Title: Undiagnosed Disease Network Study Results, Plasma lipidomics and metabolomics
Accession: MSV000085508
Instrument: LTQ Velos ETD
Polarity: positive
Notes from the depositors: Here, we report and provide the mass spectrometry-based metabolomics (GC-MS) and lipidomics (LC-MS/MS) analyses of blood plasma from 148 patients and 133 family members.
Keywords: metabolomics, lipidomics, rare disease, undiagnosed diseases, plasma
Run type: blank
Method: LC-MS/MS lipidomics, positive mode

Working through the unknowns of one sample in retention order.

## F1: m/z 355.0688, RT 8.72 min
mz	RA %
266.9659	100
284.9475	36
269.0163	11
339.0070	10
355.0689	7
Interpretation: Reads as inorganic or metal-containing ion.

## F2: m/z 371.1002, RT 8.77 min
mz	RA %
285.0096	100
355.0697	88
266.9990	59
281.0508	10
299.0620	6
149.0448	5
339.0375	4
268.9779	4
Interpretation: Reads as siloxane background ion. This scan alone may not settle the call.

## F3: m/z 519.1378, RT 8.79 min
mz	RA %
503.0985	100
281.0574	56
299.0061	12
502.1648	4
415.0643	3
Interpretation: Reads as siloxane background ion. This scan alone may not settle the call.

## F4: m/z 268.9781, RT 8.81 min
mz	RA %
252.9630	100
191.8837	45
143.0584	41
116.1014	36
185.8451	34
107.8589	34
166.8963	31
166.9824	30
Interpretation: Reads as inorganic or metal-containing ion. This scan alone may not settle the call.

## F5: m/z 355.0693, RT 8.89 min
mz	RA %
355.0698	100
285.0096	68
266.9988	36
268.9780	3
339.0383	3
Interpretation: Reads as siloxane background ion.

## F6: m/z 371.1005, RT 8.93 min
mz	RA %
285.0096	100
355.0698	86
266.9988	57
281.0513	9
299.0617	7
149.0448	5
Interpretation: Reads as siloxane background ion. This scan alone may not settle the call.

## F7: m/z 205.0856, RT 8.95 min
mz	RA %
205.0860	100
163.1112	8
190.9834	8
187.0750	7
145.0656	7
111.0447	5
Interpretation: Ion C12H13O3+, likely [M+H]+ of C12H12O3; structure open.
Peak formulas, by exact mass: 205.0860 C12H13O3+ (precursor) | 187.0750 C12H11O2+ (loss of H2O) | 145.0656 C10H9O+ (loss of C2H4O2) | 111.0447 C6H7O2+ (loss of C6H6O)
Candidates for C12H12O3 [M+H]+, with the chance of each: 4a-hydroxy-1,3,4,9b-tetrahydrodibenzofuran-2-one, O=C1CCC2(O)Oc3ccccc3C2C1: 9% | 3-(3-oxo-1,2-dihydroinden-5-yl)propanoic acid, O=C(O)CCc1ccc2c(c1)C(=O)CC2: 4% | 4-[5-(hydroxymethyl)-2-methoxyphenyl]but-3-yn-2-one, COc1ccc(CO)cc1C#CC(C)=O: 3% | not listed: 84%

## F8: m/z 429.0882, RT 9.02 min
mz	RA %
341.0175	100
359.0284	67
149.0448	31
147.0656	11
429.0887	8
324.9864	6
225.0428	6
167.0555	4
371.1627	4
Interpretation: Reads as siloxane background ion.
